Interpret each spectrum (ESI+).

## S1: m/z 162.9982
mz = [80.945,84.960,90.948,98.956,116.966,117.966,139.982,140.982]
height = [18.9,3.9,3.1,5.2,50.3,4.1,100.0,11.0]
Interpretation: Likely inorganic or metal-containing ion. Confidence 0.80. Retention 898 s.

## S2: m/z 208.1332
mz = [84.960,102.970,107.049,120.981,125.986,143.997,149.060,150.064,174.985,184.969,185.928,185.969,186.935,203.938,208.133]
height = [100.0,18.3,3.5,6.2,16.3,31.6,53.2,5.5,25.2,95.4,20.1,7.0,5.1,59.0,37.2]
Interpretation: Tentative composition C12H18NO2+. This scan alone may not settle the call. Some main peaks are unassigned, so the spectrum may be mixed. Retention 892 s.

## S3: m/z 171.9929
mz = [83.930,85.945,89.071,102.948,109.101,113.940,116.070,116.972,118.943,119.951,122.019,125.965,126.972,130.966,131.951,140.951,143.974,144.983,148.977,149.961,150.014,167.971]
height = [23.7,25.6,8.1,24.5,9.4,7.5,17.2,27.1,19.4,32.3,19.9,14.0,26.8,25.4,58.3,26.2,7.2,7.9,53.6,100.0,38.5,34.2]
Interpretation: Likely inorganic or metal-containing ion. Confidence 0.65. Retention 900 s.

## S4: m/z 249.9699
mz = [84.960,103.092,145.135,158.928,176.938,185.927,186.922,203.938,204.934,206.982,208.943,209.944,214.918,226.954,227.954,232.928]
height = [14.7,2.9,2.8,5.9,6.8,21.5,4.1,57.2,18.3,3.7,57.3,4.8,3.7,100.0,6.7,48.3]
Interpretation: Likely inorganic or metal-containing ion. Confidence 0.80. Retention 897 s.

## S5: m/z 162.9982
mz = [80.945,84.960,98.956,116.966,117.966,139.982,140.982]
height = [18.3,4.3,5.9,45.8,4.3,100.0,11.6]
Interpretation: Likely inorganic or metal-containing ion. Confidence 0.80. Retention 893 s.

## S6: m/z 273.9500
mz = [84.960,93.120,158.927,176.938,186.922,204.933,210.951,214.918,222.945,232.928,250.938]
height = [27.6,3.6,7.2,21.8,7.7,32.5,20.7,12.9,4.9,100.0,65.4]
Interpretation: Likely inorganic or metal-containing ion. Confidence 0.80. Retention 892 s.

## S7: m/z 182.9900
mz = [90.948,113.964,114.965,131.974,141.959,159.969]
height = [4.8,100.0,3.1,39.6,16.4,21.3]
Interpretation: Likely inorganic or metal-containing ion. Confidence 0.80. Retention 895 s.

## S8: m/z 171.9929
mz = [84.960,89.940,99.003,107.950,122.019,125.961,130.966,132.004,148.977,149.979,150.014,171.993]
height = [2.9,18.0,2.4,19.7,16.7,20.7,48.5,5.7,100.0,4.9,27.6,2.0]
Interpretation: Likely inorganic or metal-containing ion. Confidence 0.80. Retention 890 s.

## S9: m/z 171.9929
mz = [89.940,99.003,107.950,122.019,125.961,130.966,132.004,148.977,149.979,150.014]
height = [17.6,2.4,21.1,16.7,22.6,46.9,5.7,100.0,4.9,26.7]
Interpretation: Likely inorganic or metal-containing ion. Confidence 0.80. Retention 895 s.

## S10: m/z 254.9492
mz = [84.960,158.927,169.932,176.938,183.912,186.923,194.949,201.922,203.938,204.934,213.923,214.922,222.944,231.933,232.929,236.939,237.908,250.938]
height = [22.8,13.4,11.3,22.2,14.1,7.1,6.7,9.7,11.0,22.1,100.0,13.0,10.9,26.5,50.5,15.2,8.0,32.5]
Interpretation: Likely inorganic or metal-containing ion. Confidence 0.80. Retention 898 s.

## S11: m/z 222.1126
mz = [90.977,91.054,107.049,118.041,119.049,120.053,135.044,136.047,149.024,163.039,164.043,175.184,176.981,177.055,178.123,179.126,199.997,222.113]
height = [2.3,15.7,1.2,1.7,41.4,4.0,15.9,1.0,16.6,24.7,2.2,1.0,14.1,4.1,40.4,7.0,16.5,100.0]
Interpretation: Tentative composition C12H16NO3+. Confidence 0.69. Retention 899 s.
Peak formulas, by exact mass: 222.113: C12H16NO3+ precursor; 178.123: C11H16NO+ (loss of CO2); 177.055: C10H9O3+ (loss of C2H7N); 163.039: C9H7O3+ (loss of C3H9N); 149.024: C8H5O3+ (loss of C4H11N); 135.044: C8H7O2+ (loss of C4H9NO); 119.049: C8H7O+ (loss of C4H9NO2); 91.054: C7H7+ (loss of C5H9NO3)

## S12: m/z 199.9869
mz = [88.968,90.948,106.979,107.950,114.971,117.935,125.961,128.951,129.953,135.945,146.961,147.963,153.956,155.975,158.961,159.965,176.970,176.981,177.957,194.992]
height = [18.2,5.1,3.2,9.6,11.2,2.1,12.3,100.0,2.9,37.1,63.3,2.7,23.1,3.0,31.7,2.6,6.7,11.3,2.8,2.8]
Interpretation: Likely inorganic or metal-containing ion. Confidence 0.80. Retention 896 s.

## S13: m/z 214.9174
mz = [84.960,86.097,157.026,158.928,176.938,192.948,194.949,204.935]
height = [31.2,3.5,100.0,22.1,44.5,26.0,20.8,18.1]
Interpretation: Likely inorganic or metal-containing ion. Confidence 0.80. Retention 894 s.

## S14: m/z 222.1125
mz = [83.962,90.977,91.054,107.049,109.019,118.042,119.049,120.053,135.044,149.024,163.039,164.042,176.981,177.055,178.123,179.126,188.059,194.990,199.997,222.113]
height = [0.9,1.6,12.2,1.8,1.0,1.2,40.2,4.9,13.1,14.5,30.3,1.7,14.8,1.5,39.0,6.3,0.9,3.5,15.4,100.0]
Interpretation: Tentative composition C12H16NO3+. Confidence 0.69. Retention 894 s.
Peak formulas, by exact mass: 222.113: C12H16NO3+ precursor; 178.123: C11H16NO+ (loss of CO2); 163.039: C9H7O3+ (loss of C3H9N); 149.024: C8H5O3+ (loss of C4H11N); 135.044: C8H7O2+ (loss of C4H9NO); 119.049: C8H7O+ (loss of C4H9NO2); 107.049: C7H7O+ (loss of C5H9NO2); 91.054: C7H7+ (loss of C5H9NO3)

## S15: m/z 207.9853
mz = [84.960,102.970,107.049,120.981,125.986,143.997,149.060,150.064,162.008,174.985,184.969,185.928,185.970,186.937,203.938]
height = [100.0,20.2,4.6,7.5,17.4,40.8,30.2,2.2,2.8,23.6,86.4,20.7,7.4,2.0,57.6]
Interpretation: Likely inorganic or metal-containing ion. Confidence 0.80. Retention 889 s.

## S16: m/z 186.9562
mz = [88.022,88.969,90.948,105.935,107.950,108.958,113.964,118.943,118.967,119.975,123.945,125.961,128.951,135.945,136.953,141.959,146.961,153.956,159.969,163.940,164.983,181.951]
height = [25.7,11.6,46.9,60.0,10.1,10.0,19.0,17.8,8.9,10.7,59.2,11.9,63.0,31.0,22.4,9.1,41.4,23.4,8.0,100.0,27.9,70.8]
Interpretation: Likely inorganic or metal-containing ion. Confidence 0.80. Retention 898 s.

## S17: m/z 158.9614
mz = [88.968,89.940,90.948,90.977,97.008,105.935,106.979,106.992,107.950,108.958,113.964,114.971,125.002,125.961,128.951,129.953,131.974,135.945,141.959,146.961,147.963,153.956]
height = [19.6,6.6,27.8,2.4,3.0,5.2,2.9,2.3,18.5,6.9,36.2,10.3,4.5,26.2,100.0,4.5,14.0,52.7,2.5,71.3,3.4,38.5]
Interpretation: Likely inorganic or metal-containing ion. Confidence 0.80. Retention 893 s.

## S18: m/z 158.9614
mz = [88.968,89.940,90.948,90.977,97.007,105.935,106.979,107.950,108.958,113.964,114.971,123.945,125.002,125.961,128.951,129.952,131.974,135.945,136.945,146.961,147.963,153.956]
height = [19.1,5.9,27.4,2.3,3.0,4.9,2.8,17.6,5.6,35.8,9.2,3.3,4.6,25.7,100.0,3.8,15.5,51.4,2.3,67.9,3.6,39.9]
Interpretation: Likely inorganic or metal-containing ion. Confidence 0.80. Retention 898 s.

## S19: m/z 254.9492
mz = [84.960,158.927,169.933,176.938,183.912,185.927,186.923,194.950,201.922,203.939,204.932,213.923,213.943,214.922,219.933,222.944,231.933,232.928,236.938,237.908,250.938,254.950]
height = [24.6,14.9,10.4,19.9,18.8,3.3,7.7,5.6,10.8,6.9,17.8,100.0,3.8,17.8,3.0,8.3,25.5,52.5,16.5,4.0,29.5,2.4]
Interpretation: Likely inorganic or metal-containing ion. Confidence 0.80. Retention 892 s.

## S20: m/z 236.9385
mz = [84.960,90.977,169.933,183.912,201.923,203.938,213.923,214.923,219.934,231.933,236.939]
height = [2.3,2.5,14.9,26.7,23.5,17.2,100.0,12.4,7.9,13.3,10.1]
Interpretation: Likely inorganic or metal-containing ion. Confidence 0.80. Retention 895 s.

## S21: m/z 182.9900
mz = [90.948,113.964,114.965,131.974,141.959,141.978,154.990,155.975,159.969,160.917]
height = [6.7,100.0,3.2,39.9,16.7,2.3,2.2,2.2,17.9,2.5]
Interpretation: Likely inorganic or metal-containing ion. Confidence 0.80. Retention 890 s.

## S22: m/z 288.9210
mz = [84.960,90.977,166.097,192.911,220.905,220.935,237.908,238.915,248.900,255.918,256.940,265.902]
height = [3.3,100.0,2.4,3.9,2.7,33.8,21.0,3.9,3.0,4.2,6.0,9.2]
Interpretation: Likely inorganic or metal-containing ion. Confidence 0.80. Retention 894 s.

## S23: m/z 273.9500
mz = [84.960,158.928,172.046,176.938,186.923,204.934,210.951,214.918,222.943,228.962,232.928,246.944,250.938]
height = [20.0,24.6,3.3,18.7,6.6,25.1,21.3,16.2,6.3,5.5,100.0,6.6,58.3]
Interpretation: Likely inorganic or metal-containing ion. Confidence 0.80. Retention 897 s.

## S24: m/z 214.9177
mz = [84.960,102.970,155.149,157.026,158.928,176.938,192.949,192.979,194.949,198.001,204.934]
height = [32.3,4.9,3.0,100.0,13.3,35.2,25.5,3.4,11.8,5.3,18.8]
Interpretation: Likely inorganic or metal-containing ion. Confidence 0.80. Retention 899 s.

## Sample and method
Mass spectrometer: Q Exactive
Method: positive mode
Run type: blank
Project: Marine DOM Hawaii K-Bay Survey
